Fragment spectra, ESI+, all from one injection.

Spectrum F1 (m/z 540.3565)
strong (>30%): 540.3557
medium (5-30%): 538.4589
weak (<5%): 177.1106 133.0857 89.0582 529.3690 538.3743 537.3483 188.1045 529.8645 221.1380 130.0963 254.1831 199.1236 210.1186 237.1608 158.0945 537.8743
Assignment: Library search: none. Formula: undetermined. Retention 451 s.

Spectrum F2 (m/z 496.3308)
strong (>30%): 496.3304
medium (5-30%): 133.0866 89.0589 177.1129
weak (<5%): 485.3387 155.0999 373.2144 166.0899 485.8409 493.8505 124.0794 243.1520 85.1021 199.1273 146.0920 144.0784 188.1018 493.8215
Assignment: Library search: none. Formula: undetermined. Small ions: 146.0920 C5H12N3O2+, 89.0589 C4H9O2+. Commonly read as 89.0589 (polyethylene glycol unit), though other structures fit. Retention 452 s.

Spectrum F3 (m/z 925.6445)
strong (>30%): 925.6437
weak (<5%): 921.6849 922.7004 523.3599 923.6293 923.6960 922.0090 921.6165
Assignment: Ion formula probably C46H94NaO16+. This ion alone may not settle the call. Retention 453 s.

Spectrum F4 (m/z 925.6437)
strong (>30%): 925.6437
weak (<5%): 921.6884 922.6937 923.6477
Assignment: Ion formula probably C46H94NaO16+. This ion alone may not settle the call. Retention 454 s.

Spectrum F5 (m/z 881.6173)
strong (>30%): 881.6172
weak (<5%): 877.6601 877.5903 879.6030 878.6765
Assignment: Ion formula probably C44H90NaO15+. This ion alone may not settle the call. Retention 454 s.

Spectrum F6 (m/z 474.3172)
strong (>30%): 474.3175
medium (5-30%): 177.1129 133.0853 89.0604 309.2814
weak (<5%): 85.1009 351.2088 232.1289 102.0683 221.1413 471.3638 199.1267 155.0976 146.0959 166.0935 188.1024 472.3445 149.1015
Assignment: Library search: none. Formula: undetermined. Small ions: 146.0959 C10H12N+, 85.1009 C6H13+. Retention 454 s.

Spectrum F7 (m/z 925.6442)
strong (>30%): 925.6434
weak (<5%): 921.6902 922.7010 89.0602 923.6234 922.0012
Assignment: Ion formula probably C46H94NaO16+. This ion alone may not settle the call. Retention 455 s.

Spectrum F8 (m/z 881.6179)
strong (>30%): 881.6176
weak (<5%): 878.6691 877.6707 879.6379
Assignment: Ion formula probably C44H90NaO15+. This ion alone may not settle the call. Retention 455 s.

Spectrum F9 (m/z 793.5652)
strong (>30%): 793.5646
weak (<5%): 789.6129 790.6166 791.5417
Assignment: Ion formula probably C40H82NaO13+. This ion alone may not settle the call. Retention 457 s.

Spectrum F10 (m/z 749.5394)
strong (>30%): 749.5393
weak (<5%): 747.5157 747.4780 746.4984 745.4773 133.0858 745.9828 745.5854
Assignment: Ion formula probably C38H78NaO12+. This ion alone may not settle the call. Retention 457 s.

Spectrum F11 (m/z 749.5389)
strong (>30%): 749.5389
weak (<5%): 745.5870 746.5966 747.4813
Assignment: Ion formula probably C38H78NaO12+. This ion alone may not settle the call. Retention 458 s.

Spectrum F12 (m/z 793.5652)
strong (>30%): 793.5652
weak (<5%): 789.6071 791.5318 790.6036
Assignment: Ion formula probably C40H82NaO13+. This ion alone may not settle the call. Retention 458 s.

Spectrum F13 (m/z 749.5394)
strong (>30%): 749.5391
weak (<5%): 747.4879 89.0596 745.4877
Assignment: Ion formula probably C38H78NaO12+. This ion alone may not settle the call. Retention 460 s.

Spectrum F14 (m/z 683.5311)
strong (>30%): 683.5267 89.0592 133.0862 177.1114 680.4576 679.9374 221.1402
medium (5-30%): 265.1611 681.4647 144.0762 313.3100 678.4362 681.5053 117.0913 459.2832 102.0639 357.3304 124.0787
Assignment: Ion formula probably C36H75O11+. This scan alone may not settle the call. Retention 461 s.

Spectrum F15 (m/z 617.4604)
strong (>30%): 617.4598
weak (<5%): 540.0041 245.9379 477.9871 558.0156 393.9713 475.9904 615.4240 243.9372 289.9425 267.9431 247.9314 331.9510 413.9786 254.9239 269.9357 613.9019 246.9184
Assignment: Ion formula probably C32H66NaO9+. This ion alone may not settle the call. Retention 461 s.

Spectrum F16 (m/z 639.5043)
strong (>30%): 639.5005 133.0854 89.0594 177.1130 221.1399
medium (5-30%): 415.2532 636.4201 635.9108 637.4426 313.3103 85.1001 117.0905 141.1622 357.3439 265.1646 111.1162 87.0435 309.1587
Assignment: Ion formula probably C34H71O10+. This scan alone may not settle the call. Retention 462 s.
Candidates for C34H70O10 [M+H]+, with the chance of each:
- CCCCCCCCCCCCCCCCOCCOCCOCCOCCOCCOCCOCCOCCOCCO (15%)
- CC(C)(C)OCCCCCCCCCCCCCCOCCOCCOCCOCCOCCOCCOCCOCCO (4%)
- none of these (81%)

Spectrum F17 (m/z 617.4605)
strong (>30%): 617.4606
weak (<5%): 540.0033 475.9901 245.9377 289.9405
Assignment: Ion formula probably C32H66NaO9+. This ion alone may not settle the call. Retention 462 s.

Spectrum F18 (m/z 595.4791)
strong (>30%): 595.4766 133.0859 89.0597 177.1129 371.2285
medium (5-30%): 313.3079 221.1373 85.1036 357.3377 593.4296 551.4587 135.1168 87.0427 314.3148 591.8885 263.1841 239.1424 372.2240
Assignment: C32H67O9+; most likely C32H66O9 as [M+H]+. No structure assigned. This scan alone may not settle the call. Retention 463 s.
Candidates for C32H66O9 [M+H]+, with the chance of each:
- CCCCCCCCCCCCCCCCOCCOCCOCCOCCOCCOCCOCCOCCO (34%)
- CC(C)(C)OCCCCCCCCCCCCCCOCCOCCOCCOCCOCCOCCOCCO (4%)
- CCCCCCCCCCCCCCCCC(O)COCCOCCOCCOCCOCCOCCOCCO (3%)
- none of these (59%)

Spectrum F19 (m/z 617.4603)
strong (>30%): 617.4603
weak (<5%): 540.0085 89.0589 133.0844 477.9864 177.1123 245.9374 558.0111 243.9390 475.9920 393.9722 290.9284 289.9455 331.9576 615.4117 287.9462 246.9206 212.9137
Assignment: Ion formula probably C32H66NaO9+. This ion alone may not settle the call. Retention 464 s.

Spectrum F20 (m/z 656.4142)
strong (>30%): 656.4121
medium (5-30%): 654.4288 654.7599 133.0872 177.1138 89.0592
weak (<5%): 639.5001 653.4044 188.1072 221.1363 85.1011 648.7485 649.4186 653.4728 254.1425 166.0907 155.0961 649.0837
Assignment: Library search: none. Formula: undetermined. Small ions: 89.0592 C4H9O2+, 85.1011 C6H13+. Commonly read as 89.0592 (polyethylene glycol unit), though other structures fit. Retention 464 s.

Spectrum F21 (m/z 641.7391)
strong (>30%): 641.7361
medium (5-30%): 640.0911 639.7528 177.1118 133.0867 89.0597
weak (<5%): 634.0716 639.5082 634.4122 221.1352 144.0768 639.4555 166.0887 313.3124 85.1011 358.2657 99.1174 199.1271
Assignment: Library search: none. Formula: undetermined. Small ions: 144.0768 C5H10N3O2+, 89.0597 C4H9O2+, 85.1011 C6H13+. Commonly read as 89.0597 (polyethylene glycol unit), though other structures fit. Retention 464 s.

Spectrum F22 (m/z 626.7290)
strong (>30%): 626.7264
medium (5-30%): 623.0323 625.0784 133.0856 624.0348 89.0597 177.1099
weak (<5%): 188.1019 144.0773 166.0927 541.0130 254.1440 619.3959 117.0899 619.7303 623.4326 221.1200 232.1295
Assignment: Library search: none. Formula: undetermined. Small ions: 89.0597 C4H9O2+. Commonly read as 89.0597 (polyethylene glycol unit), though other structures fit. Retention 465 s.

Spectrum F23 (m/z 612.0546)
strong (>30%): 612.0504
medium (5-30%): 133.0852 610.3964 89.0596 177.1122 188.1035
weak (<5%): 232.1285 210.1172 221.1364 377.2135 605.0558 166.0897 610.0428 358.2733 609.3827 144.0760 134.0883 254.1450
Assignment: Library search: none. Formula: undetermined. Small ions: 144.0760 C5H10N3O2+, 89.0596 C4H9O2+. Commonly read as 89.0596 (polyethylene glycol unit), though other structures fit. Retention 466 s.

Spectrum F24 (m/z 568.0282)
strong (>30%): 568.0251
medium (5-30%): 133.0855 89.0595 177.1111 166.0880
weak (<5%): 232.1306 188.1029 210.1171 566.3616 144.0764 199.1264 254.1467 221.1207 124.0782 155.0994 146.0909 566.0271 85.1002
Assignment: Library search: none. Formula: undetermined. Small ions: 144.0764 C5H10N3O2+, 89.0595 C4H9O2+. Commonly read as 89.0595 (polyethylene glycol unit), though other structures fit. Retention 470 s.

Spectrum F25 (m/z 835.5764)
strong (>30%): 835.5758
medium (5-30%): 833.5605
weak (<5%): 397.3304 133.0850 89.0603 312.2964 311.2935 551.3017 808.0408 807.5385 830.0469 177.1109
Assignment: Ion formula probably C42H84NaO14+. This ion alone may not settle the call. Retention 470 s.
